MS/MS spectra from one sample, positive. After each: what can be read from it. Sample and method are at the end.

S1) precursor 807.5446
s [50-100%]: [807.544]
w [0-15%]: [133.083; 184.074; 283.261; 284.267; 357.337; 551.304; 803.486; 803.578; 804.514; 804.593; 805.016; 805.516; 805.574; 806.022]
Ion formula probably C40H80NaO14+. Another ion of the same compound would help confirm this. It comes off at 7.3 min.

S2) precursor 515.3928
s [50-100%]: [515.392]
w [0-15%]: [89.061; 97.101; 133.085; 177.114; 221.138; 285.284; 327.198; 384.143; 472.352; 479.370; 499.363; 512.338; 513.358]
Ion formula probably C27H56NaO7+. A better scan would help confirm this. It comes off at 7.3 min.

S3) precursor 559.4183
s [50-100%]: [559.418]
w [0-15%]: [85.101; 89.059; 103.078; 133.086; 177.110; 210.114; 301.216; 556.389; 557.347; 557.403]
Ion formula probably C29H60NaO8+. A better scan would help confirm this. It comes off at 7.2 min.

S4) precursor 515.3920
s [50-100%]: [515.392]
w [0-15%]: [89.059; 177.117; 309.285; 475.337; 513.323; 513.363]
Ion formula probably C27H56NaO7+. A better scan would help confirm this. It comes off at 7.3 min.

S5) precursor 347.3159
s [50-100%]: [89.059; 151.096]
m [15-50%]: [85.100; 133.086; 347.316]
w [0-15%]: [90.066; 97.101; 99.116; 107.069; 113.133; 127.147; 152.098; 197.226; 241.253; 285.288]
[M+H]+ of C20H42O4; probably 2-[2-(2-tetradecoxyethoxy)ethoxy]ethanol, CCCCCCCCCCCCCCOCCOCCOCCO or a near isomer. Likely class: Organooxygen compounds. Confidence 0.72. It comes off at 7.2 min.
Possible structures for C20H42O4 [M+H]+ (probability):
- 2-[2-(2-tetradecoxyethoxy)ethoxy]ethanol, CCCCCCCCCCCCCCOCCOCCOCCO, p=0.72
- none of these, p=0.28
Peak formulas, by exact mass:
- 347.316: precursor
- 197.226: C14H29+
- 151.096: C6H15O4+
- 127.147: C9H19+
- 113.133: C8H17+
- 107.069: C4H11O3+
- 99.116: C7H15+
- 85.100: C6H13+

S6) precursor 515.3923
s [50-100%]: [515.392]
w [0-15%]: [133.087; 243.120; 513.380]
Ion formula probably C27H56NaO7+. A better scan would help confirm this. It comes off at 7.3 min.

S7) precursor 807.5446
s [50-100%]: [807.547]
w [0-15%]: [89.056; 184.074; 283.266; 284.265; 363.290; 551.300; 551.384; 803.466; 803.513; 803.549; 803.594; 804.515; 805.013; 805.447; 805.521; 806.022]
Ion formula probably C40H80NaO14+. Another ion of the same compound would help confirm this. It comes off at 7.3 min.

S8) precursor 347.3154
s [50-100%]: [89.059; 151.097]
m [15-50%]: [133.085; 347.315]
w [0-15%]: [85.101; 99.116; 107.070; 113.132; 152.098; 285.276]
[M+H]+ of C20H42O4; probably 2-[2-(2-tetradecoxyethoxy)ethoxy]ethanol, CCCCCCCCCCCCCCOCCOCCOCCO or a near isomer. Likely class: Organooxygen compounds. Confidence 0.72. It comes off at 7.2 min.
Possible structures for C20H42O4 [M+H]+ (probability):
- 2-[2-(2-tetradecoxyethoxy)ethoxy]ethanol, CCCCCCCCCCCCCCOCCOCCOCCO, p=0.72
- none of these, p=0.28
Peak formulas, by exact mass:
- 347.315: precursor
- 151.097: C6H15O4+
- 113.132: C8H17+
- 99.116: C7H15+
- 85.101: C6H13+

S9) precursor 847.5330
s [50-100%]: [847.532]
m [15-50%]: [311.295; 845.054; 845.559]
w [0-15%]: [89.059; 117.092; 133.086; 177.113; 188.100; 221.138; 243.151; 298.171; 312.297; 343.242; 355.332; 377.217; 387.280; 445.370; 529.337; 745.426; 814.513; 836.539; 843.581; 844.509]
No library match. Formula: undetermined. Fragments with one fitting formula: 133.086 C6H13O3+, 89.059 C4H9O2+. It comes off at 7.5 min.

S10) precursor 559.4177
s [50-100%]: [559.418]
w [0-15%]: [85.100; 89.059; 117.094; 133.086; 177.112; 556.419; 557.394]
Ion formula probably C29H60NaO8+. A better scan would help confirm this. It comes off at 7.3 min.

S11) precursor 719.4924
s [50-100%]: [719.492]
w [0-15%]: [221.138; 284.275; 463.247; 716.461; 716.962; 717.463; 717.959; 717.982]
Ion formula probably C36H72NaO12+. A better scan would help confirm this. It comes off at 7.3 min.

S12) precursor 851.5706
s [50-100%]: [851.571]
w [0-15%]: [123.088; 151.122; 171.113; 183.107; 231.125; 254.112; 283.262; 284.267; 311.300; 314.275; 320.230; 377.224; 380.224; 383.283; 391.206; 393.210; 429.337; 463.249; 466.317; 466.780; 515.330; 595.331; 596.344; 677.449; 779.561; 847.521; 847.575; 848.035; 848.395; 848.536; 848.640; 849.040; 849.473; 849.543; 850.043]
Ion formula probably C42H84NaO15+. Another ion of the same compound would help confirm this. It comes off at 7.3 min.

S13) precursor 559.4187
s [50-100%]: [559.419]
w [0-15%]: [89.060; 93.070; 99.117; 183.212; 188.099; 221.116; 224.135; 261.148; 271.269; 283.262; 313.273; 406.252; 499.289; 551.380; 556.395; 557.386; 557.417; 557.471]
Ion formula probably C29H60NaO8+. A better scan would help confirm this. It comes off at 7.2 min.

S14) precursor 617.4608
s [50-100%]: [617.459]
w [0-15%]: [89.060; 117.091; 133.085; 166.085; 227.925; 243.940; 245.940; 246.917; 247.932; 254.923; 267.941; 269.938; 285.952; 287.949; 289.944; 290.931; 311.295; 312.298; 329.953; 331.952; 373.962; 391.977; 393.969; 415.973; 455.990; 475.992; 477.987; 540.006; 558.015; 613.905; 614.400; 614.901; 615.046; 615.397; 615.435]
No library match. Formula: undetermined. Fragments with one fitting formula: 117.091 C6H13O2+, 89.060 C4H9O2+. Possible markers: 89.060 (polyethylene glycol unit). It comes off at 7.4 min.

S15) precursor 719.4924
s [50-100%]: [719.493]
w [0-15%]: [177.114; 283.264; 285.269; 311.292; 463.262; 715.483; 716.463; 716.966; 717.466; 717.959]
Ion formula probably C36H72NaO12+. A better scan would help confirm this. It comes off at 7.3 min.

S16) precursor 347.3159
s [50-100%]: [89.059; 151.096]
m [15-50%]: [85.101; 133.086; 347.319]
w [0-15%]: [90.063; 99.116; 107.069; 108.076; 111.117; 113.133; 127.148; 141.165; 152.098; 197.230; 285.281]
[M+H]+ of C20H42O4; probably 2-[2-(2-tetradecoxyethoxy)ethoxy]ethanol, CCCCCCCCCCCCCCOCCOCCOCCO or a near isomer. Likely class: Organooxygen compounds. Confidence 0.71. It comes off at 7.2 min.
Possible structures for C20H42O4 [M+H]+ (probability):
- 2-[2-(2-tetradecoxyethoxy)ethoxy]ethanol, CCCCCCCCCCCCCCOCCOCCOCCO, p=0.71
- none of these, p=0.29
Peak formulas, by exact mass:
- 347.319: precursor
- 151.096: C6H15O4+
- 127.148: C9H19+
- 113.133: C8H17+
- 111.117: C8H15+
- 107.069: C4H11O3+
- 99.116: C7H15+
- 85.101: C6H13+
